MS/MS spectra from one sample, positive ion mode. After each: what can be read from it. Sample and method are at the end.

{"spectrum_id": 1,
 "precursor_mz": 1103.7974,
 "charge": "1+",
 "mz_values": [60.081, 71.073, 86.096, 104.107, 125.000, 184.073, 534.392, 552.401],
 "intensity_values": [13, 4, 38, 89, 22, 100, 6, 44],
 "label": ["C3H10N+", "", "C5H12N+", "C5H14NO+", "C2H6O4P+", "C5H15NO4P+", "", ""]}
-> Ion formula probably C56H117N2O14P2+. Likely class: Glycerophospholipids. (p = 0.79). Eluted at 8.8 min.

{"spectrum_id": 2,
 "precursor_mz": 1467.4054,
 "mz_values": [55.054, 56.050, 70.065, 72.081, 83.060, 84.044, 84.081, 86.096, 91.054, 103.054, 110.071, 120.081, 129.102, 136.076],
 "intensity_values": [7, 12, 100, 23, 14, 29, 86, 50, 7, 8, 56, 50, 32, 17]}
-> Fragments with one fitting formula: 136.076 C8H10NO+, 129.102 C6H13N2O+, 110.071 C5H8N3+, 103.054 C8H7+, 91.054 C7H7+, 86.096 C5H12N+, 84.081 C5H10N+, 84.044 C4H6NO+, 83.060 C4H7N2+, 72.081 C4H10N+, 70.065 C4H8N+, 56.050 C3H6N+, 55.054 C4H7+. Eluted at 7.1 min.

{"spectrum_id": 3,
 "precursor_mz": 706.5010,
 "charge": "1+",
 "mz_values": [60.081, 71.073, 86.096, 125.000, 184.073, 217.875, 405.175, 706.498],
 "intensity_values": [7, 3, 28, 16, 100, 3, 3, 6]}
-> Ranked ion formulas (unconfirmed): C37H73NO9P+, score 0.74. If right, neutral C37H72NO9P, [M+H]+. Under C37H73NO9P+: peaks explained: 184.073 C5H15NO4P+, 125.000 C2H6O4P+, 86.096 C5H12N+, 60.081 C3H10N+. Eluted at 8.5 min.

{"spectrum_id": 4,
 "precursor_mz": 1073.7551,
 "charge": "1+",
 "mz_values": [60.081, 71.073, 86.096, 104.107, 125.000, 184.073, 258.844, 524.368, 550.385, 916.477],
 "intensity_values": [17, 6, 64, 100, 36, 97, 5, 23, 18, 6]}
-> Fragments with one fitting formula: 104.107 C5H14NO+, 86.096 C5H12N+, 60.081 C3H10N+. Eluted at 8.3 min.

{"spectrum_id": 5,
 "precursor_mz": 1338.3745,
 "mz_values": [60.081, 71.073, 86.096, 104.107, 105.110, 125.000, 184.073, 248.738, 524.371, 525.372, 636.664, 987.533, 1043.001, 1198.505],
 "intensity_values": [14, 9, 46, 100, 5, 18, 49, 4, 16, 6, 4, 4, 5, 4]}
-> Fragments with one fitting formula: 104.107 C5H14NO+, 86.096 C5H12N+, 60.081 C3H10N+. Eluted at 8.2 min.

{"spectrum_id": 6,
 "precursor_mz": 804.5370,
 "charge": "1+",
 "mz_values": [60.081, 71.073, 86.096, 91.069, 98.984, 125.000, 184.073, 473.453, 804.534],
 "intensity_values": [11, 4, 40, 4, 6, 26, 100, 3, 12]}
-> Fragments with one fitting formula: 86.096 C5H12N+, 60.081 C3H10N+. Eluted at 9.0 min.

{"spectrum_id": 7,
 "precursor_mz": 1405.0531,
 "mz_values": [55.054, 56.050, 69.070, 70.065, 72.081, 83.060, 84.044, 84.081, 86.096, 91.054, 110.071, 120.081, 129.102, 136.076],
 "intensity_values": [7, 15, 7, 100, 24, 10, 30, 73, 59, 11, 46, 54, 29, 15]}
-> Fragments with one fitting formula: 136.076 C8H10NO+, 129.102 C6H13N2O+, 110.071 C5H8N3+, 91.054 C7H7+, 86.096 C5H12N+, 84.081 C5H10N+, 84.044 C4H6NO+, 83.060 C4H7N2+, 72.081 C4H10N+, 70.065 C4H8N+, 69.070 C5H9+, 56.050 C3H6N+, 55.054 C4H7+. Eluted at 7.2 min.

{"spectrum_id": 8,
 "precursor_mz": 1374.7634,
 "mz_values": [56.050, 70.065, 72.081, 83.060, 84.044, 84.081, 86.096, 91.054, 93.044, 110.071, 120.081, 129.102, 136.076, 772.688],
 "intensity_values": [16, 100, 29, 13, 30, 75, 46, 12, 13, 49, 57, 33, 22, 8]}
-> Fragments with one fitting formula: 136.076 C8H10NO+, 129.102 C6H13N2O+, 110.071 C5H8N3+, 93.044 C5H5N2+, 91.054 C7H7+, 86.096 C5H12N+, 84.081 C5H10N+, 84.044 C4H6NO+, 83.060 C4H7N2+, 72.081 C4H10N+, 70.065 C4H8N+, 56.050 C3H6N+. Eluted at 6.9 min.

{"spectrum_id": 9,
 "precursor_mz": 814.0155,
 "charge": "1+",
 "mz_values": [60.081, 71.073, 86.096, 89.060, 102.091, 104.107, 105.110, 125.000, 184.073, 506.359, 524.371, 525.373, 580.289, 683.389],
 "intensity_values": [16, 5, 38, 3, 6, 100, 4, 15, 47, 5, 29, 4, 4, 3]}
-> Fragments with one fitting formula: 104.107 C5H14NO+, 102.091 C5H12NO+, 86.096 C5H12N+, 60.081 C3H10N+. Eluted at 8.2 min.

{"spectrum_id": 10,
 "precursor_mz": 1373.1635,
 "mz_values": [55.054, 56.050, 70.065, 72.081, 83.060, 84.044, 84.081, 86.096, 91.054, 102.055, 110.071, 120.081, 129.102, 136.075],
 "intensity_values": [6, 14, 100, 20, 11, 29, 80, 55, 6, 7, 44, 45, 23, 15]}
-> Fragments with one fitting formula: 136.075 C8H10NO+, 129.102 C6H13N2O+, 110.071 C5H8N3+, 102.055 C4H8NO2+, 91.054 C7H7+, 86.096 C5H12N+, 84.081 C5H10N+, 84.044 C4H6NO+, 83.060 C4H7N2+, 72.081 C4H10N+, 70.065 C4H8N+, 56.050 C3H6N+, 55.054 C4H7+. Eluted at 7.1 min.

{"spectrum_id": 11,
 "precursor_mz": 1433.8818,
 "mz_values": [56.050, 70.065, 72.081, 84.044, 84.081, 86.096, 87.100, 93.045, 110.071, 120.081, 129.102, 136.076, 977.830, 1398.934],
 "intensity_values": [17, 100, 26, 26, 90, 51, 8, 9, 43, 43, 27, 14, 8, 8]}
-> Fragments with one fitting formula: 136.076 C8H10NO+, 129.102 C6H13N2O+, 110.071 C5H8N3+, 93.045 C5H5N2+, 86.096 C5H12N+, 84.081 C5H10N+, 84.044 C4H6NO+, 72.081 C4H10N+, 70.065 C4H8N+, 56.050 C3H6N+. Eluted at 7.4 min.

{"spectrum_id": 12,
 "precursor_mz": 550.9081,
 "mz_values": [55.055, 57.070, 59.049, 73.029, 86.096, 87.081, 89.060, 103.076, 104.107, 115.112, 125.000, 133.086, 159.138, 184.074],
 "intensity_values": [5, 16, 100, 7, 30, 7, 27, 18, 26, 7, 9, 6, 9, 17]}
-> Fragments with one fitting formula: 159.138 C9H19O2+, 133.086 C6H13O3+, 115.112 C7H15O+, 104.107 C5H14NO+, 103.076 C5H11O2+, 89.060 C4H9O2+, 87.081 C5H11O+, 86.096 C5H12N+, 73.029 C3H5O2+, 59.049 C3H7O+, 57.070 C4H9+, 55.055 C4H7+. Eluted at 8.1 min.

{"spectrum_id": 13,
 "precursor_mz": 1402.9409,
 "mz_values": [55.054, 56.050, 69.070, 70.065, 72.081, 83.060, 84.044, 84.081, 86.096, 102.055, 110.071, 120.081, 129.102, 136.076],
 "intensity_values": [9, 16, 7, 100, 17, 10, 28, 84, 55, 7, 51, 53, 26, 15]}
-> Fragments with one fitting formula: 136.076 C8H10NO+, 129.102 C6H13N2O+, 110.071 C5H8N3+, 102.055 C4H8NO2+, 86.096 C5H12N+, 84.081 C5H10N+, 84.044 C4H6NO+, 83.060 C4H7N2+, 72.081 C4H10N+, 70.065 C4H8N+, 69.070 C5H9+, 56.050 C3H6N+, 55.054 C4H7+. Eluted at 6.9 min.

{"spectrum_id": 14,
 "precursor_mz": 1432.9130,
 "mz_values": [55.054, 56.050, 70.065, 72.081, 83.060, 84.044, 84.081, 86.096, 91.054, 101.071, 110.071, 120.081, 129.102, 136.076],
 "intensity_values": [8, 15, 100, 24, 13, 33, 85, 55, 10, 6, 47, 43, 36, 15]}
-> Fragments with one fitting formula: 136.076 C8H10NO+, 129.102 C6H13N2O+, 110.071 C5H8N3+, 101.071 C4H9N2O+, 91.054 C7H7+, 86.096 C5H12N+, 84.081 C5H10N+, 84.044 C4H6NO+, 83.060 C4H7N2+, 72.081 C4H10N+, 70.065 C4H8N+, 56.050 C3H6N+, 55.054 C4H7+. Eluted at 6.9 min.

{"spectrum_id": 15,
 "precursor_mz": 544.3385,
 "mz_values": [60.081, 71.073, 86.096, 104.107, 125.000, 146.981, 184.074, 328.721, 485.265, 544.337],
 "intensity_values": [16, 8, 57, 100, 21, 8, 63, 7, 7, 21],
 "label": ["C3H10N+", "", "C5H12N+", "C5H14NO+", "C2H6O4P+", "", "C5H15NO4P+", "", "C25H42O7P+", "C28H51NO7P+ precursor"]}
-> Tentatively the lipid LPC 20:4 (C28H50NO7P, [M+H]+). (p = 0.62). Eluted at 9.1 min.

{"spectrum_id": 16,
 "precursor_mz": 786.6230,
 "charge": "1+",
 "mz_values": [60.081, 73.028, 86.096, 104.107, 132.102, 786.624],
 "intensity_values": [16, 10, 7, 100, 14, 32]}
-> Fragments with one fitting formula: 132.102 C6H14NO2+, 104.107 C5H14NO+, 86.096 C5H12N+, 73.028 C3H5O2+, 60.081 C3H10N+. Eluted at 8.8 min.

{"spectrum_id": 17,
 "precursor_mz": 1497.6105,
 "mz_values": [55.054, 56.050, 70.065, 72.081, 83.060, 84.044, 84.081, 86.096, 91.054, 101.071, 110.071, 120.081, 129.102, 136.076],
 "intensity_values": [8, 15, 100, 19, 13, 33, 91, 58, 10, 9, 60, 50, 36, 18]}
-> Fragments with one fitting formula: 136.076 C8H10NO+, 129.102 C6H13N2O+, 110.071 C5H8N3+, 101.071 C4H9N2O+, 91.054 C7H7+, 86.096 C5H12N+, 84.081 C5H10N+, 84.044 C4H6NO+, 83.060 C4H7N2+, 72.081 C4H10N+, 70.065 C4H8N+, 56.050 C3H6N+, 55.054 C4H7+. Eluted at 7.1 min.

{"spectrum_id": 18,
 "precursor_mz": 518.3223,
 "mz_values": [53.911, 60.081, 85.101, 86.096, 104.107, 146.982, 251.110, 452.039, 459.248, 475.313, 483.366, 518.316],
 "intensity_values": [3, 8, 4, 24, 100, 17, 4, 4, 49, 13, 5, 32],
 "label": ["", "C3H10N+", "C6H13+", "C5H12N+", "C5H14NO+", "C2H5NaO4P+", "", "", "C21H41NaO7P+", "", "", "C24H50NNaO7P+ precursor"]}
-> Probably LPC 16:0, C24H50NO7P, as [M+Na]+. (p = 0.71). Eluted at 9.0 min.

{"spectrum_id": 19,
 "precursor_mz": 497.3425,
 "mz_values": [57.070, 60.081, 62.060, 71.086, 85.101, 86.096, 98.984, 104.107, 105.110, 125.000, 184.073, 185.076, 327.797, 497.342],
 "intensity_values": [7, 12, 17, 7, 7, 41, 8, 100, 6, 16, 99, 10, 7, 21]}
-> Ion formula C24H51NO7P+; adduct and structure open. Likely class: Glycerophospholipids. The selected precursor is its M+1 isotope peak. (p = 0.98). Eluted at 9.0 min.

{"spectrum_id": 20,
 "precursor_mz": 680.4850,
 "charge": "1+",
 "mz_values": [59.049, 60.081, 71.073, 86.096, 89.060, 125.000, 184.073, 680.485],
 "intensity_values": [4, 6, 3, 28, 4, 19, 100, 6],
 "label": ["C3H7O+", "C3H10N+", "", "C5H12N+", "", "C2H6O4P+", "C5H15NO4P+", "C35H71NO9P+ precursor"]}
-> Ion formula probably C35H71NO9P+. Likely class: Glycerophospholipids. (p = 0.68). Eluted at 8.4 min.

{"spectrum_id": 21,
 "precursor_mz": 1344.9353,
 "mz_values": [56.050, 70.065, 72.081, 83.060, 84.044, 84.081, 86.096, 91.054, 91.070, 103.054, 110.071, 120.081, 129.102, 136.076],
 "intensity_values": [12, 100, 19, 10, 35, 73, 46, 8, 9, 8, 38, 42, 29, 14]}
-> Fragments with one fitting formula: 136.076 C8H10NO+, 129.102 C6H13N2O+, 110.071 C5H8N3+, 103.054 C8H7+, 91.054 C7H7+, 86.096 C5H12N+, 84.081 C5H10N+, 84.044 C4H6NO+, 83.060 C4H7N2+, 72.081 C4H10N+, 70.065 C4H8N+, 56.050 C3H6N+. Eluted at 7.1 min.

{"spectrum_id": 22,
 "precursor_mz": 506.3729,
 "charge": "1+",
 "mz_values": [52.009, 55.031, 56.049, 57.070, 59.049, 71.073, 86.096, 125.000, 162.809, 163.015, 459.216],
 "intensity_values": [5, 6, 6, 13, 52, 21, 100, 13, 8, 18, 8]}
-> Fragments with one fitting formula: 86.096 C5H12N+, 59.049 C3H7O+, 57.070 C4H9+, 56.049 C3H6N+. Eluted at 8.2 min.

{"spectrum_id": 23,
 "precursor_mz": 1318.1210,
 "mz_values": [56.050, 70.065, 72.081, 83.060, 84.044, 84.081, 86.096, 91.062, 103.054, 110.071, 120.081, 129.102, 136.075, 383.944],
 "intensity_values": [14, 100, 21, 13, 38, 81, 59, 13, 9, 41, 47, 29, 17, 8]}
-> Fragments with one fitting formula: 136.075 C8H10NO+, 129.102 C6H13N2O+, 110.071 C5H8N3+, 103.054 C8H7+, 86.096 C5H12N+, 84.081 C5H10N+, 84.044 C4H6NO+, 83.060 C4H7N2+, 72.081 C4H10N+, 70.065 C4H8N+, 56.050 C3H6N+. Eluted at 7.2 min.

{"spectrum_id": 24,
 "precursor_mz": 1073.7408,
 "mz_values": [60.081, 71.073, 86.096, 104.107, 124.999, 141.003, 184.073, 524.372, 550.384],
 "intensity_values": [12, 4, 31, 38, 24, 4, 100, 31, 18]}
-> Fragments with one fitting formula: 104.107 C5H14NO+, 86.096 C5H12N+, 60.081 C3H10N+. Eluted at 8.2 min.

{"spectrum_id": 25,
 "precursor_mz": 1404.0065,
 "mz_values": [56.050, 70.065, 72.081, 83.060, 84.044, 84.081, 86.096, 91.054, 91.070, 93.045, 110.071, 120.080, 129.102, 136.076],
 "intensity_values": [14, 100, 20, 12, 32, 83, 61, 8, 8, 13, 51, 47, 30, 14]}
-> Fragments with one fitting formula: 129.102 C6H13N2O+, 110.071 C5H8N3+, 93.045 C5H5N2+, 91.054 C7H7+, 86.096 C5H12N+, 84.081 C5H10N+, 84.044 C4H6NO+, 83.060 C4H7N2+, 72.081 C4H10N+, 70.065 C4H8N+, 56.050 C3H6N+. Eluted at 7.4 min.

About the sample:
Species: Mus musculus
Instrument: Q Exactive
Sample: genotype: wild type; material: blood serum; extract: 70% methanol
Project: BAAT knockout mouse metabolome
